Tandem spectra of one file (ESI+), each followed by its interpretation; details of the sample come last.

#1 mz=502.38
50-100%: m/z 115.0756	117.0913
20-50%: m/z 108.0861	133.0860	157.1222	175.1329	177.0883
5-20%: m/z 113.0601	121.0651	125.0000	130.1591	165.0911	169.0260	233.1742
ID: Fragments with one fitting formula: 130.1591 C8H20N+, 121.0651 C8H9O+, 117.0913 C6H13O2+, 115.0756 C6H11O2+, 113.0601 C6H9O2+. Eluted at 30.8 min.

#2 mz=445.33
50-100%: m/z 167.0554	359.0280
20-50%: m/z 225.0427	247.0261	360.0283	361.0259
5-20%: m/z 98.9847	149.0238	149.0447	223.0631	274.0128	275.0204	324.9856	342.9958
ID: Likely siloxane background ion. Eluted at 30.8 min.

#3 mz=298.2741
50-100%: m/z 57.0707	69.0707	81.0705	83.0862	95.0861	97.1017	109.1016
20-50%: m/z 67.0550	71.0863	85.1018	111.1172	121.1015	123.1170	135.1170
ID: Fragments with one fitting formula: 123.1170 C9H15+, 111.1172 C8H15+, 109.1016 C8H13+, 97.1017 C7H13+, 95.0861 C7H11+, 85.1018 C6H13+, 83.0862 C6H11+, 81.0705 C6H9+, 71.0863 C5H11+, 69.0707 C5H9+, 67.0550 C5H7+. Eluted at 30.8 min.

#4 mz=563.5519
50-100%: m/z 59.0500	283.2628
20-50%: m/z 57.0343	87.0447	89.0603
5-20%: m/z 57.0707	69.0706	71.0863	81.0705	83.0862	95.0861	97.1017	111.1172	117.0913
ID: Fragments with one fitting formula: 117.0913 C6H13O2+, 111.1172 C8H15+, 97.1017 C7H13+, 95.0861 C7H11+, 89.0603 C4H9O2+, 87.0447 C4H7O2+, 83.0862 C6H11+, 81.0705 C6H9+, 71.0863 C5H11+, 69.0706 C5H9+, 59.0500 C3H7O+, 57.0707 C4H9+. Often a marker: 89.0603 (polyethylene glycol unit); isomers are possible. Eluted at 30.8 min.

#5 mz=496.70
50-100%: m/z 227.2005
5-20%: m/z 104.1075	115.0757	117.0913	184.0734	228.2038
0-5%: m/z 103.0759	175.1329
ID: Fragments with one fitting formula: 117.0913 C6H13O2+, 115.0757 C6H11O2+, 104.1075 C5H14NO+. Eluted at 30.8 min.

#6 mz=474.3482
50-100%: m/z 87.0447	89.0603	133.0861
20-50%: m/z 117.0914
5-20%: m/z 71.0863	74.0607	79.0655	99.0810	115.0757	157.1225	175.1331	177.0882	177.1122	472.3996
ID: Fragments with one fitting formula: 117.0914 C6H13O2+, 115.0757 C6H11O2+, 99.0810 C6H11O+, 89.0603 C4H9O2+, 87.0447 C4H7O2+, 74.0607 C3H8NO+, 71.0863 C5H11+. Often a marker: 89.0603 (polyethylene glycol unit); isomers are possible. Eluted at 30.8 min.

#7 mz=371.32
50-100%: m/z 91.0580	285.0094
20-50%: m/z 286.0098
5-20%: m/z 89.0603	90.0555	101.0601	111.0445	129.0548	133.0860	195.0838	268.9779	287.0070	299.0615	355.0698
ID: Likely siloxane background ion. Eluted at 30.8 min.

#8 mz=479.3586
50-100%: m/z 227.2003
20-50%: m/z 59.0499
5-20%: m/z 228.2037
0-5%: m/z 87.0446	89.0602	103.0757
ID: Fragments with one fitting formula: 59.0499 C3H7O+. Eluted at 30.8 min.

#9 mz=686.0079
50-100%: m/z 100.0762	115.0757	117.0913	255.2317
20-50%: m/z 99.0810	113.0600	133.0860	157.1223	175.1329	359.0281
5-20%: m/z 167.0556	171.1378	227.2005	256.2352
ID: Fragments with one fitting formula: 117.0913 C6H13O2+, 115.0757 C6H11O2+, 113.0600 C6H9O2+, 100.0762 C5H10NO+, 99.0810 C6H11O+. Eluted at 30.8 min.

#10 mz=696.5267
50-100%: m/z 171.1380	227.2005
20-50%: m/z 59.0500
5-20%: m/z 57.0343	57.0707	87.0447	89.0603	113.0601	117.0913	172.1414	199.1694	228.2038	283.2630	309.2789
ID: Fragments with one fitting formula: 117.0913 C6H13O2+, 113.0601 C6H9O2+, 89.0603 C4H9O2+, 87.0447 C4H7O2+, 59.0500 C3H7O+, 57.0707 C4H9+, 57.0343 C3H5O+. Often a marker: 89.0603 (polyethylene glycol unit); isomers are possible. Eluted at 30.8 min.

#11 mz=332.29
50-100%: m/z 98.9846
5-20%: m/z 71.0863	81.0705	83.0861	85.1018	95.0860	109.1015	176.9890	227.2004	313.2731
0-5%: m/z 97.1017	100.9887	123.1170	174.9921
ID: Fragments with one fitting formula: 109.1015 C8H13+, 95.0860 C7H11+, 85.1018 C6H13+, 83.0861 C6H11+, 81.0705 C6H9+, 71.0863 C5H11+. Eluted at 30.9 min.

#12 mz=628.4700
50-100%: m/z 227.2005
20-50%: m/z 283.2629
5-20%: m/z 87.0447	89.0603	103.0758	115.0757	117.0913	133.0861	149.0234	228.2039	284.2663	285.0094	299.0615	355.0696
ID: Fragments with one fitting formula: 117.0913 C6H13O2+, 115.0757 C6H11O2+, 103.0758 C5H11O2+, 89.0603 C4H9O2+, 87.0447 C4H7O2+. Eluted at 30.9 min.

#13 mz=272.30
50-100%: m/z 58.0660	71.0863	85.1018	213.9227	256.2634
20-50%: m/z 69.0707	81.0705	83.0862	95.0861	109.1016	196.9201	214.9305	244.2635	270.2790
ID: Fragments with one fitting formula: 71.0863 C5H11+, 69.0707 C5H9+. Eluted at 30.9 min.

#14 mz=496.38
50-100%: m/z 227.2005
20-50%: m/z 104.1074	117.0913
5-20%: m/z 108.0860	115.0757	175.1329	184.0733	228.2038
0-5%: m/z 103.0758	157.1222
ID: Fragments with one fitting formula: 117.0913 C6H13O2+, 115.0757 C6H11O2+, 104.1074 C5H14NO+. Often a marker: 104.1074 (choline); isomers are possible. Eluted at 30.9 min.

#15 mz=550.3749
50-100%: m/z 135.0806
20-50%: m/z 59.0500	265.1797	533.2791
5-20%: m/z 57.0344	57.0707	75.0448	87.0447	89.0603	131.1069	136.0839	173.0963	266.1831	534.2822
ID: Fragments with one fitting formula: 131.1069 C7H15O2+, 89.0603 C4H9O2+, 87.0447 C4H7O2+, 75.0448 C3H7O2+, 59.0500 C3H7O+. Often a marker: 89.0603 (polyethylene glycol unit); isomers are possible. Eluted at 30.9 min.

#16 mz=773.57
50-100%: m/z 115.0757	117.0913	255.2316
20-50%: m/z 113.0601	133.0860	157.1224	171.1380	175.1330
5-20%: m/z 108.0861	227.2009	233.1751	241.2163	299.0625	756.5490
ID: Fragments with one fitting formula: 117.0913 C6H13O2+, 115.0757 C6H11O2+, 113.0601 C6H9O2+. Eluted at 30.9 min.

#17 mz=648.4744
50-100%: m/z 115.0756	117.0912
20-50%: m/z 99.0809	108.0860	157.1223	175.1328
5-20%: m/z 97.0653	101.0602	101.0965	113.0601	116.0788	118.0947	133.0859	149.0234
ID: Fragments with one fitting formula: 117.0912 C6H13O2+, 115.0756 C6H11O2+, 113.0601 C6H9O2+, 101.0965 C6H13O+, 101.0602 C5H9O2+, 99.0809 C6H11O+, 97.0653 C6H9O+. Eluted at 30.9 min.

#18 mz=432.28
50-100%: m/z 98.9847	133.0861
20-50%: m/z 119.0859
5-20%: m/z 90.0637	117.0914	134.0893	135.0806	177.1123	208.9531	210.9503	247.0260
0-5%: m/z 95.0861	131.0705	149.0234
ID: Fragments with one fitting formula: 119.0859 C9H11+, 117.0914 C6H13O2+. Eluted at 30.9 min.

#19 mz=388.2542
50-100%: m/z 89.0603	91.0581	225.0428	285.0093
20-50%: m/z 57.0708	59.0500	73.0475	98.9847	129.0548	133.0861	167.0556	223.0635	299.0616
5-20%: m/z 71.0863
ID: Fragments with one fitting formula: 129.0548 C6H9O3+, 89.0603 C4H9O2+, 71.0863 C5H11+, 59.0500 C3H7O+. Often a marker: 89.0603 (polyethylene glycol unit); isomers are possible. Eluted at 30.9 min.

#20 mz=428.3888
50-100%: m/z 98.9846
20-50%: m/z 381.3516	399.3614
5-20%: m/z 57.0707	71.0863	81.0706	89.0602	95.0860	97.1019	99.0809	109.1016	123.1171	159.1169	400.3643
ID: Fragments with one fitting formula: 123.1171 C9H15+, 109.1016 C8H13+, 99.0809 C6H11O+, 97.1019 C7H13+, 95.0860 C7H11+, 89.0602 C4H9O2+, 81.0706 C6H9+, 71.0863 C5H11+. Eluted at 30.9 min.

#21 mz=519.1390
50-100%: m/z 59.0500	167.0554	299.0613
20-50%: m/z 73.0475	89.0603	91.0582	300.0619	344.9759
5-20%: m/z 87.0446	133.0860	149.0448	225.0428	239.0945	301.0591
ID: Likely siloxane background ion. Eluted at 30.9 min.

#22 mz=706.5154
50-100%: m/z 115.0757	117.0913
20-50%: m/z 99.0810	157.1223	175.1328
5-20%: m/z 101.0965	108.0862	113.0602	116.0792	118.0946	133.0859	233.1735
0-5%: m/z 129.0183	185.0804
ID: Fragments with one fitting formula: 117.0913 C6H13O2+, 115.0757 C6H11O2+, 113.0602 C6H9O2+, 101.0965 C6H13O+, 99.0810 C6H11O+. Eluted at 30.9 min.

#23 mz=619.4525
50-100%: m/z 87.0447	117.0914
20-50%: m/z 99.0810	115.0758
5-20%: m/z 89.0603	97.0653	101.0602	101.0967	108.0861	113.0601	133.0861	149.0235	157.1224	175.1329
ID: Fragments with one fitting formula: 117.0914 C6H13O2+, 115.0758 C6H11O2+, 113.0601 C6H9O2+, 101.0967 C6H13O+, 101.0602 C5H9O2+, 99.0810 C6H11O+, 97.0653 C6H9O+, 89.0603 C4H9O2+, 87.0447 C4H7O2+. Often a marker: 89.0603 (polyethylene glycol unit); isomers are possible. Eluted at 30.9 min.

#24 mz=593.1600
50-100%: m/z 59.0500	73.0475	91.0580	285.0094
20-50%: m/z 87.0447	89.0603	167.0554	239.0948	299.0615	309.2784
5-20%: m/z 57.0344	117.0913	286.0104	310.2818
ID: Likely siloxane background ion. Eluted at 31.0 min.

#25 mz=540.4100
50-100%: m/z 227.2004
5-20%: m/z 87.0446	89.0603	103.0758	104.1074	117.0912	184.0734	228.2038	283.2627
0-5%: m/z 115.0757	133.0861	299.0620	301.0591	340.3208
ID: Fragments with one fitting formula: 117.0912 C6H13O2+, 104.1074 C5H14NO+, 103.0758 C5H11O2+, 89.0603 C4H9O2+, 87.0446 C4H7O2+. Eluted at 31.0 min.

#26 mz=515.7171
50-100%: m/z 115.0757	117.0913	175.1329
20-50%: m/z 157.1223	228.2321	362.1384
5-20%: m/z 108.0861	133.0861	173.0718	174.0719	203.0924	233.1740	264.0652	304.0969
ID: Fragments with one fitting formula: 117.0913 C6H13O2+, 115.0757 C6H11O2+. Eluted at 31.0 min.

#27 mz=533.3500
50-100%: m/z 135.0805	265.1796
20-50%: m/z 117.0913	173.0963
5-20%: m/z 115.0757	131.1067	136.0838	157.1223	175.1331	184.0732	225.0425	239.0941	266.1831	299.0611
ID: Fragments with one fitting formula: 117.0913 C6H13O2+, 115.0757 C6H11O2+. Eluted at 31.0 min.

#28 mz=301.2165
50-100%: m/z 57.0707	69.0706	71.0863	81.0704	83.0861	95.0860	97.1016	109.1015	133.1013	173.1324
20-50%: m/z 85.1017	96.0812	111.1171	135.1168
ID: Fragments with one fitting formula: 111.1171 C8H15+, 109.1015 C8H13+, 97.1016 C7H13+, 96.0812 C6H10N+, 95.0860 C7H11+, 85.1017 C6H13+, 83.0861 C6H11+, 81.0704 C6H9+, 71.0863 C5H11+, 69.0706 C5H9+, 57.0707 C4H9+. Eluted at 31.0 min.

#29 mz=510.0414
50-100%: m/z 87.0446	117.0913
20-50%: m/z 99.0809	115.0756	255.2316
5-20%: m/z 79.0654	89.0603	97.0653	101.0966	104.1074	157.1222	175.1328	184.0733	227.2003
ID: Fragments with one fitting formula: 117.0913 C6H13O2+, 115.0756 C6H11O2+, 104.1074 C5H14NO+, 101.0966 C6H13O+, 99.0809 C6H11O+, 97.0653 C6H9O+, 89.0603 C4H9O2+, 87.0446 C4H7O2+. Often a marker: 89.0603 (polyethylene glycol unit); isomers are possible. Eluted at 31.0 min.

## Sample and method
Organism or sample type: Theonella swinhoei
Mass spectrometer: Q Exactive
Run details: strain: yellow chemotype; material: whole sponge
Study: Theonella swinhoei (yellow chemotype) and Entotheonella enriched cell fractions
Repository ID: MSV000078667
